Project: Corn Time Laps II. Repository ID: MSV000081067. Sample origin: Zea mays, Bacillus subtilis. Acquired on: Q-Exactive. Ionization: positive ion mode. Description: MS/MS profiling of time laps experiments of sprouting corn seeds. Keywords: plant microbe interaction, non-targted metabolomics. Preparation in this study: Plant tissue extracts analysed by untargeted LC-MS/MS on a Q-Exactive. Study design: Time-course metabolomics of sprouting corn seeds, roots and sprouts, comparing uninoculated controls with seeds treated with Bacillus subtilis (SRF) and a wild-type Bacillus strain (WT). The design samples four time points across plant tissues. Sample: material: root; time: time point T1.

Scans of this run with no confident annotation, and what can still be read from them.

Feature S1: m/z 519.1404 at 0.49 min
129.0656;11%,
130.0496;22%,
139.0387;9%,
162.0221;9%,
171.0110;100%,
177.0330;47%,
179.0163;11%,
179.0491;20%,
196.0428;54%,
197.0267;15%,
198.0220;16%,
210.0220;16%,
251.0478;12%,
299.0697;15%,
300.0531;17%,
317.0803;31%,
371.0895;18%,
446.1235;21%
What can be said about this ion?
Likely formula C19H26N4O11S ([M+H]+, ion C19H27N4O11S+).
Peak formulas, by exact mass: 129.0656: C5H9N2O2+; 130.0496: C5H8NO3+; 139.0387: C7H7O3+; 162.0221: C5H8NO3S+; 171.0110: C7H7O3S+; 179.0163: C9H7O2S+; 196.0428: C9H10NO2S+; 197.0267: C9H9O3S+; 198.0220: C8H8NO3S+; 210.0220: C9H8NO3S+; 299.0697: C12H15N2O5S+; 300.0531: C12H14NO6S+; 317.0803: C12H17N2O6S+; 446.1235: C17H24N3O9S+ loss of C2H3NO2

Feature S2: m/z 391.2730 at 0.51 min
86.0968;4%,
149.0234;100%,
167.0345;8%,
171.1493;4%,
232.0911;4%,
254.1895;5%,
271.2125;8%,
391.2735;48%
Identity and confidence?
Ion formula probably C21H35N4O3+. This scan alone may not settle the call.
Peak formulas, by exact mass: 149.0234: C8H5O3+; 254.1895: C18H24N+ loss of C3H11N3O3; 271.2125: C13H27N4O2+ loss of C8H8O; 391.2735: C21H35N4O3+ precursor

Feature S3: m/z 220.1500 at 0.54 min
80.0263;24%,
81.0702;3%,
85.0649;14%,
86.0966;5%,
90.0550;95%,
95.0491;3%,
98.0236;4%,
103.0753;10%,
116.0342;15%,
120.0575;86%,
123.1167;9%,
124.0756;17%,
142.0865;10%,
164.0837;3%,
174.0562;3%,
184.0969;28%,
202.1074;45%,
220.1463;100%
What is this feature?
No annotation.

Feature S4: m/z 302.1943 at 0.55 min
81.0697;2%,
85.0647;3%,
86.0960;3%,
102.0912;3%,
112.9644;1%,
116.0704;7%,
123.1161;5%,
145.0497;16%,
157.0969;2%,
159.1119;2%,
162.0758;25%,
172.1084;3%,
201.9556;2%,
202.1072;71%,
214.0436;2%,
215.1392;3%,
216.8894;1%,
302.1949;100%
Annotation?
[M+H]+ of C15H27NO5, probably CC1(C)CC(O)CC(C)(C)N1CCOC(=O)CCC(=O)O.
Possible structures for C15H27NO5 [M+H]+ (probability): CC1(C)CC(O)CC(C)(C)N1CCOC(=O)CCC(=O)O, p=72%; not listed, p=28%
Peak formulas, by exact mass: 86.0960: C5H12N+; 102.0912: C5H12NO+; 116.0704: C5H10NO2+ loss of C10H18O3; 123.1161: C9H15+ loss of C6H13NO5; 145.0497: C6H9O4+ (piece *CCOC(=O)CCC(=O)O); 162.0758: C6H12NO4+ loss of C9H16O; 202.1072: C9H16NO4+ loss of C6H12O; 302.1949: C15H28NO5+ precursor

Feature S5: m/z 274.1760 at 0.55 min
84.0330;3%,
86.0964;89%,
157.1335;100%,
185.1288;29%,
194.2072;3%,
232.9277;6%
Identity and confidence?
Likely formula C12H23N3O4 ([M+H]+, ion C12H24N3O4+). Class: Polypeptides.
Possible structures for C12H23N3O4 [M+H]+ (probability): Leu-Ala-Ala, CC(C)CC(N)C(=O)NC(C)C(=O)NC(C)C(=O)O, p=27%; Ile-Ala-Ala, CCC(C)C(N)C(=O)NC(C)C(=O)NC(C)C(=O)O, p=11%; Ala-Ile-Ala, CCC(C)C(NC(=O)C(C)N)C(=O)NC(C)C(=O)O, p=6%; Ala-Leu-Ala, CC(C)CC(NC(=O)C(C)N)C(=O)NC(C)C(=O)O, p=4%; not listed, p=52%
Peak formulas, by exact mass: 86.0964: C5H12N+ loss of C7H12N2O4; 157.1335: C8H17N2O+ loss of C4H7NO3; 185.1288: C9H17N2O2+ loss of C3H7NO2

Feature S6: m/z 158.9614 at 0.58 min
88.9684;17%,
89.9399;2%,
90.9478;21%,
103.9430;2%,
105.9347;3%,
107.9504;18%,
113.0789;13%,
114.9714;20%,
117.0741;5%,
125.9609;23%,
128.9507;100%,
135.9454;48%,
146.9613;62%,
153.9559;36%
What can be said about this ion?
Reads as inorganic or metal-containing ion.

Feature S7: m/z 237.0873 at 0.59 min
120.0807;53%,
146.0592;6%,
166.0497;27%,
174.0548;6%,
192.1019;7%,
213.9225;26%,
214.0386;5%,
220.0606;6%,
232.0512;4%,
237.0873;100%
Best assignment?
Likely formula C11H12N2O4 ([M+H]+, ion C11H13N2O4+). This scan alone may not settle the call.
Peak formulas, by exact mass: 120.0807: C8H10N+ loss of C3H3NO4; 146.0592: C9H8NO+ loss of C2H5NO3; 166.0497: C8H8NO3+ loss of C3H5NO; 174.0548: C10H8NO2+ loss of CH5NO2; 220.0606: C11H10NO4+ loss of NH3; 237.0873: C11H13N2O4+ precursor

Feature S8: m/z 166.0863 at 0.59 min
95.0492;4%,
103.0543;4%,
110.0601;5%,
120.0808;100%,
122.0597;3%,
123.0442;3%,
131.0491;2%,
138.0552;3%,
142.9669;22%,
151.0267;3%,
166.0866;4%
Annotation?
[M+H]+ of C9H11NO2, probably Phenylalanine, NC(Cc1ccccc1)C(=O)O.
Possible structures for C9H11NO2 [M+H]+ (probability): Phenylalanine, NC(Cc1ccccc1)C(=O)O, p=88%; not listed, p=12%
Peak formulas, by exact mass: 103.0543: C8H7+ loss of CH5NO2; 110.0601: C6H8NO+ loss of C3H4O; 120.0808: C8H10N+ phenylalanine immonium; 166.0866: C9H12NO2+ precursor
